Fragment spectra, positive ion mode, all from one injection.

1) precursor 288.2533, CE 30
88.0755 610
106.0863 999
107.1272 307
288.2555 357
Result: Ion C16H34NO3+, likely [M+H]+ of C16H33NO3; structure open. (p = 0.74) The spectrum may be mixed. RT = 835 s.
Assigned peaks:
  88.0755 = C4H10NO+
  106.0863 = C4H12NO2+ (C12H22O lost)
  288.2555 = C16H34NO3+ precursor
Candidates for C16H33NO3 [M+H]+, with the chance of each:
  Lauryl diethanolamide, CCCCCCCCCCCC(=O)N(CCO)CCO 32%
  not listed 68%

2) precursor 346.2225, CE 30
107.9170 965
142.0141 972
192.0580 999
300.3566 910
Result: Ion formula probably C17H32NO6+. This scan alone may not settle the call. Much of the strong signal is not assigned to this ion. RT = 833 s

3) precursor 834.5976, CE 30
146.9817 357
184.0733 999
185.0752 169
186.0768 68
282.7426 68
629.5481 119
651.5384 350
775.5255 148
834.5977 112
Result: Likely the lipid PC 40:6 (C48H84NO8P, [M+H]+). This scan alone may not settle the call. (p = 0.73). RT = 833 s.
Assigned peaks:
  184.0733 = C5H15NO4P+
  629.5481 = C41H73O4+
  775.5255 = C45H76O8P+ (C3H9N lost)
  834.5977 = C48H85NO8P+ precursor

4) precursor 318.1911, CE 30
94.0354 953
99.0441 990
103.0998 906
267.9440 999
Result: Ion formula probably C15H28NO6+. This scan alone may not settle the call. Much of the strong signal is not assigned to this ion. RT = 836 s

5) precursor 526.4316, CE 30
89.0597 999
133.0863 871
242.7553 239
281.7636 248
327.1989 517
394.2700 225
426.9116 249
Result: Ion C27H60NO8+, likely [M+NH4]+ of C27H56O8; structure open. This scan alone may not settle the call. (p = 0.83). RT = 832 s.
Candidates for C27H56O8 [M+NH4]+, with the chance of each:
  CCCCCCCCCCCCCOCCOCCOCCOCCOCCOCCOCCO 21%
  CCCCCCCCCCCC(C)OCCOCCOCCOCCOCCOCCOCCO (in silico) 5%
  not listed 74%

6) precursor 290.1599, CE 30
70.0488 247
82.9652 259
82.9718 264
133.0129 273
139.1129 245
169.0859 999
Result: Ion C13H24NO6+, likely [M+NH4]+ of C13H20O6; structure open. This scan alone may not settle the call. (p = 0.88). RT = 832 s.
Assigned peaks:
  133.0129 = C4H5O5+ (C9H19NO lost)
  169.0859 = C9H13O3+ (C4H11NO3 lost)

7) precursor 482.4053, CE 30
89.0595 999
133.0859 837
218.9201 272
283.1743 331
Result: Ion C25H56NO7+, likely [M+NH4]+ of C25H52O7; structure open. Class: Organooxygen compounds. This scan alone may not settle the call. (p = 0.87). RT = 833 s.
Assigned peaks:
  283.1743 = C12H27O7+ (C13H29N lost)
Candidates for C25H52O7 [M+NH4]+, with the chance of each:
  CCCCCCCCCCCCCOCCOCCOCCOCCOCCOCCO 25%
  CCCCCCCCCCCC(C)OCCOCCOCCOCCOCCOCCO (in silico) 5%
  not listed 70%

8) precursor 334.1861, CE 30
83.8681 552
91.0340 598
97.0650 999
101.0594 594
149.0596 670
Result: Ion formula probably C15H28NO7+. This scan alone may not settle the call. (p = 0.89). RT = 833 s.
Assigned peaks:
  97.0650 = C6H9O+
  101.0594 = C5H9O2+
  149.0596 = C9H9O2+ (C6H19NO5 lost)

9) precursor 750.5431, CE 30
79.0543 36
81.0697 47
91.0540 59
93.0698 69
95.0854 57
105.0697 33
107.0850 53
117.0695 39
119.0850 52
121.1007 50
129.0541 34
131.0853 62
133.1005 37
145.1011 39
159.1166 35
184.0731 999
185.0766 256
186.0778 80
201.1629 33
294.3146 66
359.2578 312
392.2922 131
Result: Ion formula probably C43H77NO7P+. Class: Glycerophospholipids. (p = 0.82). RT = 836 s.
Assigned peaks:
  81.0697 = C6H9+
  91.0540 = C7H7+
  93.0698 = C7H9+
  95.0854 = C7H11+
  107.0850 = C8H11+
  119.0850 = C9H11+
  121.1007 = C9H13+
  131.0853 = C10H11+
  184.0731 = C5H15NO4P+
  294.3146 = C20H40N+
  359.2578 = C23H35O3+
  392.2922 = C20H43NO4P+

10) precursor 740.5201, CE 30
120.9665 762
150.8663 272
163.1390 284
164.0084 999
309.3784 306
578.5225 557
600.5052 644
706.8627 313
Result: The ion is C39H76NNaO8P+. This scan alone may not settle the call. RT = 835 s

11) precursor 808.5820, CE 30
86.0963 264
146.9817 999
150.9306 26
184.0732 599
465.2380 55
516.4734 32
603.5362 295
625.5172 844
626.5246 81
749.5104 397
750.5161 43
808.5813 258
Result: Ion C44H84NNaO8P+, likely [M+Na]+ of C44H84NO8P; structure open. Class: Glycerophospholipids. (p = 0.71). RT = 833 s.
Assigned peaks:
  86.0963 = C5H12N+
  146.9817 = C2H5NaO4P+
  465.2380 = C23H39NaO6P+
  603.5362 = C42H69NO+•
  808.5813 = C44H84NNaO8P+ precursor

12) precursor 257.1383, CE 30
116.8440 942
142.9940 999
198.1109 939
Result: Ion formula probably C13H21O5+. Another ion of the same compound would help confirm this. The spectrum may be mixed. RT = 831 s

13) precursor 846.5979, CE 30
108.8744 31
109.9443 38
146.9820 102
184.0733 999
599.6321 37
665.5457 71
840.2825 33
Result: The ion is C47H86NNaO8P+. Class: Glycerophospholipids. This scan alone may not settle the call. (p = 0.94). RT = 831 s.
Assigned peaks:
  146.9820 = C2H5NaO4P+

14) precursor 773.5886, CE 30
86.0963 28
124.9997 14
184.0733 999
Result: Ion formula probably C43H83NO8P+. RT = 833 s

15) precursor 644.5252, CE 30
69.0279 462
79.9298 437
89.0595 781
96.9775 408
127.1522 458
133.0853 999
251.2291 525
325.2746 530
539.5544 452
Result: Ion formula probably C40H70NO5+. This scan alone may not settle the call. Much of the strong signal is not assigned to this ion. RT = 832 s

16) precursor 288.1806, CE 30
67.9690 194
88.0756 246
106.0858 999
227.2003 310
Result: The ion is C14H26NO5+. This scan alone may not settle the call. (p = 0.96) The spectrum may be mixed. RT = 830 s.
Assigned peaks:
  88.0756 = C4H10NO+
  106.0858 = C4H12NO2+ (C10H14O3 lost)

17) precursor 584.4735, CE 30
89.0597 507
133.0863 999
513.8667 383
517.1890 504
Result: Ion C30H66NO9+, likely [M+NH4]+ of C30H62O9; structure open. (p = 0.72). RT = 835 s.
Assigned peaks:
  89.0597 = C4H9O2+
  133.0863 = C6H13O3+
Candidates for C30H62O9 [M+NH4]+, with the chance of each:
  CCCCCCCCCCCCCCOCCOCCOCCOCCOCCOCCOCCOCCO 34%
  CCCCCCCOCCOCCOCCOCCOCCOCCOCCOCCOCCCCCCC 3%
  CCCCCCCCOCCOCCOCCOCCOCCOCCOCCOCCOCCCCCC 3%
  not listed 60%

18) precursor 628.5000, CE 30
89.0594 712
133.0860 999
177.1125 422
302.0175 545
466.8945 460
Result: Ion formula probably C32H70NO10+. (p = 0.62). RT = 835 s.
Assigned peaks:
  89.0594 = C4H9O2+
  133.0860 = C6H13O3+
  177.1125 = C8H17O4+
Candidates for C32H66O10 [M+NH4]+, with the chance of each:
  CCCCCCCCCCCCCCOCCOCCOCCOCCOCCOCCOCCOCCOCCO 27%
  CCCCCCCCOCCOCCOCCOCCOCCOCCOCCOCCOCCOCCCCCC 4%
  not listed 69%

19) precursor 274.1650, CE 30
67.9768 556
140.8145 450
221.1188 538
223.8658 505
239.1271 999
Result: The ion is C13H24NO5+. This scan alone may not settle the call. RT = 835 s

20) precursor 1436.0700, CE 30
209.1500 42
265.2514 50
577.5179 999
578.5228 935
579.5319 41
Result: Ion formula probably C78H153N2O16P2+. Another ion of the same compound would help confirm this. Much of the strong signal is not assigned to this ion. RT = 833 s

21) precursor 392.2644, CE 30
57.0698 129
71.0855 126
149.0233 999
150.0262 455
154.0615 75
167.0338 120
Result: Ion formula probably C19H38NO7+. This spectrum alone may not be enough to confirm it. (p = 0.67) The spectrum may be mixed. RT = 835 s.
Assigned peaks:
  57.0698 = C4H9+
  71.0855 = C5H11+
  149.0233 = C8H5O3+
  167.0338 = C8H7O4+

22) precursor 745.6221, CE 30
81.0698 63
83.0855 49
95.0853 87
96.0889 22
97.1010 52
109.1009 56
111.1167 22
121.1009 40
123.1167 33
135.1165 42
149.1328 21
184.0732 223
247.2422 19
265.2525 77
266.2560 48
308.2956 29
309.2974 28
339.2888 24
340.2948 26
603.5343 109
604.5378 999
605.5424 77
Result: Ion formula probably C42H86N2O6P+. The spectrum may be mixed. RT = 832 s

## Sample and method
Source: Caenorhabditis elegans
Mass spectrometer: Thermo Orbitrap ID-X Tribrid
Study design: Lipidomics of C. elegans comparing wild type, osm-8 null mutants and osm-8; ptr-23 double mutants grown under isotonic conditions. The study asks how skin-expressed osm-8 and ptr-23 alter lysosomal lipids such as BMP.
Sample: material: whole worms (day 1 adults); time: day 1 adult; method: positive mode lipidomics, C18; genotype: wild type; medium: NGM plates with OP50, 51 mM NaCl
Study: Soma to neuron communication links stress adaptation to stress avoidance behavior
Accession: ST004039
